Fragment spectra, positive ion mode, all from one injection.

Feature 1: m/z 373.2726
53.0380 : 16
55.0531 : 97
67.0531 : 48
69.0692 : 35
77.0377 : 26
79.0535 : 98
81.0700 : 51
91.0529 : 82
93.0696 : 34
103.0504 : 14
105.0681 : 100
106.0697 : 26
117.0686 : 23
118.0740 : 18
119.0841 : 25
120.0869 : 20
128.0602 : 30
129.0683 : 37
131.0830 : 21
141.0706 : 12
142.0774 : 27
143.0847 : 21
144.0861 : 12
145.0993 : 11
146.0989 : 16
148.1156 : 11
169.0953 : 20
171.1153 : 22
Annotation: Ion C24H37O3+, likely [M+H]+ of C24H36O3; structure open. Class: Steroids and steroid derivatives. RT 115 s.
Assigned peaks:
  171.1153 C13H15+
  145.0993 C11H13+
  143.0847 C11H11+
  141.0706 C11H9+
  129.0683 C10H9+
  119.0841 C9H11+
  117.0686 C9H9+
  105.0681 C8H9+
  93.0696 C7H9+
  91.0529 C7H7+
  81.0700 C6H9+
  79.0535 C6H7+
  77.0377 C6H5+
  69.0692 C5H9+
  67.0531 C5H7+
  55.0531 C4H7+
  53.0380 C4H5+

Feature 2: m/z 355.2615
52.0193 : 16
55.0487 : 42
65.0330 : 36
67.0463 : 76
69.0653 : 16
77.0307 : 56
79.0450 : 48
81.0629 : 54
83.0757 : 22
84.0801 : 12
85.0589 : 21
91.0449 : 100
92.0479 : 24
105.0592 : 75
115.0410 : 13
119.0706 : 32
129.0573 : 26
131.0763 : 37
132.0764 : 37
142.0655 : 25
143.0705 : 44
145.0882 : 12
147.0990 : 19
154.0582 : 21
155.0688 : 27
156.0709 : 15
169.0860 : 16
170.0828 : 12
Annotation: Small ions: 142.0655 C10H8N+, 84.0801 C5H10N+, 52.0193 C3H2N+. RT 116 s.

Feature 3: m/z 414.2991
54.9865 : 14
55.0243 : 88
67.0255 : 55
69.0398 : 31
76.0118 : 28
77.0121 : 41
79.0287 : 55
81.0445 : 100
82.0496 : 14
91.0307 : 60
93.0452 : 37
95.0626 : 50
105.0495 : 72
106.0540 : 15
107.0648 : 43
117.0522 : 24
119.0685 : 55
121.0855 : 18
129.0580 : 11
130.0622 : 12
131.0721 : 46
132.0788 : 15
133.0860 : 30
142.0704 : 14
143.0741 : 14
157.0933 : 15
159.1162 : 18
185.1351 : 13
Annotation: Ion formula C26H40NO3+; adduct and structure open. This scan alone may not settle the call. Some main peaks are unassigned, so the spectrum may be mixed. RT 119 s.

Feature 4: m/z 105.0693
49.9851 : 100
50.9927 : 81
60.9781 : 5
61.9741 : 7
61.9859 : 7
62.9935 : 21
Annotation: Best ion formula, uncertain: C8H9+. Some main peaks are unassigned, so the spectrum may be mixed. RT 120 s.

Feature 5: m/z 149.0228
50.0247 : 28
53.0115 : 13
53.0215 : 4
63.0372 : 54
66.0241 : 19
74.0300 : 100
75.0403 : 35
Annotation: Best ion formula, uncertain: C8H5O3+. This scan alone may not settle the call. Some main peaks are unassigned, so the spectrum may be mixed. RT 125 s.

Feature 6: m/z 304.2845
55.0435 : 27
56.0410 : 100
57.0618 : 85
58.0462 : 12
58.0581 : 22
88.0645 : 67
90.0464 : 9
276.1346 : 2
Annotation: Best ion formula, uncertain: C17H38NO3+. This ion alone may not settle the call. Some main peaks are unassigned, so the spectrum may be mixed. RT 129 s.

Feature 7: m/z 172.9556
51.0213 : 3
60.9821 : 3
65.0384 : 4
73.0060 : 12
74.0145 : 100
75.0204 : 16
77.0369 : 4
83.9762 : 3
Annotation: Tentative formulas, best first: C7H3Cl2O+ (57% of fragment height). RT 134 s.

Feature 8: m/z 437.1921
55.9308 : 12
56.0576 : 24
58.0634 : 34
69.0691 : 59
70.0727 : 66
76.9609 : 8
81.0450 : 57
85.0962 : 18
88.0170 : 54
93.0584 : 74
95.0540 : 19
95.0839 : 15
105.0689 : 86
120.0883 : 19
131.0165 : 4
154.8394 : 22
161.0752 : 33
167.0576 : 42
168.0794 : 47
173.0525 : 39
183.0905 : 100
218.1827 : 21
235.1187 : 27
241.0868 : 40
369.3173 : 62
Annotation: Best ion formula, uncertain: C24H30NaO6+. This scan alone may not settle the call. Some main peaks are unassigned, so the spectrum may be mixed. RT 136 s.

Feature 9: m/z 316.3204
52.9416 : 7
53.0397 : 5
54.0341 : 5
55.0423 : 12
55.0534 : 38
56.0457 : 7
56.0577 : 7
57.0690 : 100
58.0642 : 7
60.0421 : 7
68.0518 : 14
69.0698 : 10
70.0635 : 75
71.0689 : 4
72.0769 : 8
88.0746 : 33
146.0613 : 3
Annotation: Tentatively 2-[2-hydroxyethyl(pentadecyl)amino]ethanol, CCCCCCCCCCCCCCCN(CCO)CCO or a related isomer (C19H41NO2, [M+H]+). Class: Organonitrogen compounds. RT 142 s.
Candidates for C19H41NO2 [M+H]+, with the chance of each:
  54% 2-[2-hydroxyethyl(pentadecyl)amino]ethanol, CCCCCCCCCCCCCCCN(CCO)CCO
  46% not listed
Assigned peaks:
  88.0746 C4H10NO+
  70.0635 C4H8N+
  69.0698 C5H9+
  58.0642 C3H8N+
  57.0690 C4H9+
  55.0534 C4H7+
  54.0341 C3H4N+
  53.0397 C4H5+

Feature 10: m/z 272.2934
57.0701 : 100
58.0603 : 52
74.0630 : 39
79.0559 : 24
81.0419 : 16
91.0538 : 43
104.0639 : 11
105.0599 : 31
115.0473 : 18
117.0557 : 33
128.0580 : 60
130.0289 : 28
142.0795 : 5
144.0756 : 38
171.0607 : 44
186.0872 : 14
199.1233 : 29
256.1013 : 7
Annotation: Best ion formula, uncertain: C17H38NO+. This scan alone may not settle the call. Some main peaks are unassigned, so the spectrum may be mixed. RT 142 s.

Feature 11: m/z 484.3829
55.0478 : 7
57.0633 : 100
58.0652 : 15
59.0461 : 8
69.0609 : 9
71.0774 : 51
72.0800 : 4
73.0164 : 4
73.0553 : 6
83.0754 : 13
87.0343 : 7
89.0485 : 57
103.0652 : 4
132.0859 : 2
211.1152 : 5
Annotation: Best ion formula, uncertain: C24H54NO8+. This scan alone may not settle the call. Some main peaks are unassigned, so the spectrum may be mixed. RT 143 s.

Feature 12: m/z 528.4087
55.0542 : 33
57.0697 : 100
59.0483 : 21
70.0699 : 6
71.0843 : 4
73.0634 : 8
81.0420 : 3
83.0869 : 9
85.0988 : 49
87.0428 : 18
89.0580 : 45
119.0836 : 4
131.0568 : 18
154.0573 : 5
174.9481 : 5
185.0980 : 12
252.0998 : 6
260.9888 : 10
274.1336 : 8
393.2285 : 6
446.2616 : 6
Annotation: Tentatively CCCCCCCCCCOCCOCCOCCOCCOCCOCCOCCOCCO or a related isomer (C26H54O9, [M+NH4]+). Class: Organooxygen compounds. RT 144 s.
Candidates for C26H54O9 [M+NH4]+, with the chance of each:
  58% CCCCCCCCCCOCCOCCOCCOCCOCCOCCOCCOCCO
  42% not listed
Assigned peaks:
  119.0836 C9H11+
  89.0580 C4H9O2+
  87.0428 C4H7O2+
  83.0869 C6H11+
  73.0634 C4H9O+
  71.0843 C5H11+
  59.0483 C3H7O+
  57.0697 C4H9+
  55.0542 C4H7+

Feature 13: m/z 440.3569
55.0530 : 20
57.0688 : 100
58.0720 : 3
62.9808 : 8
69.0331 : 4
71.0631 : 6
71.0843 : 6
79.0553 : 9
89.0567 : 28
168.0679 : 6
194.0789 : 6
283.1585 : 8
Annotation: Tentatively CCCCCCCCCCOCCOCCOCCOCCOCCOCCO or a related isomer (C22H46O7, [M+NH4]+). This scan alone may not settle the call. RT 145 s.
Candidates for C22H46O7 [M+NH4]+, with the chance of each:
  64% CCCCCCCCCCOCCOCCOCCOCCOCCOCCO
  36% not listed
Assigned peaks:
  79.0553 C6H7+
  71.0843 C5H11+
  57.0688 C4H9+
  55.0530 C4H7+

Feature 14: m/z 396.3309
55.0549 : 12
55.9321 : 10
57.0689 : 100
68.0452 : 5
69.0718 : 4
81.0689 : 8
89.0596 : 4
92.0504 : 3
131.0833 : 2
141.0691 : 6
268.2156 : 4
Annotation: Ion C20H46NO6+, likely [M+NH4]+ of C20H42O6; structure open. Class: Organooxygen compounds. This scan alone may not settle the call. RT 146 s.
Assigned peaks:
  81.0689 C6H9+
  57.0689 C4H9+
  55.0549 C4H7+

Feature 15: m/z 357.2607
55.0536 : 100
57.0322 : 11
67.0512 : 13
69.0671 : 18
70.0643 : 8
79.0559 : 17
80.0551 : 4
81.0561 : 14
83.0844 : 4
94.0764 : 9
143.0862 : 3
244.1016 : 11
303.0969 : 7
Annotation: Ion C20H37O5+, likely [M+H]+ of C20H36O5; structure open. This scan alone may not settle the call. RT 146 s.
Assigned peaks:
  57.0322 C3H5O+
  55.0536 C4H7+

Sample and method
Source: Antarctic bacteria
MS platform: Agilent QTOF
Study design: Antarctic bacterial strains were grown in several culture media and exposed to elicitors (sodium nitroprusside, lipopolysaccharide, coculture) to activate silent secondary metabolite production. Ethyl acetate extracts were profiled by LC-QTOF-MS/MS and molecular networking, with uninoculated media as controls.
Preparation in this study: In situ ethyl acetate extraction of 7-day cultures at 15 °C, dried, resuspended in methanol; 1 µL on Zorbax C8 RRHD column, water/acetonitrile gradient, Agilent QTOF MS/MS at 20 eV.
Treatment: sodium nitroprusside (SNP)
Medium: CGA
Project: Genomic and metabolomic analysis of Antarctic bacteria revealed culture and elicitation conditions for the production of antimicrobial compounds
Keywords: Metabolome, Antarctic, Bacteria
MassIVE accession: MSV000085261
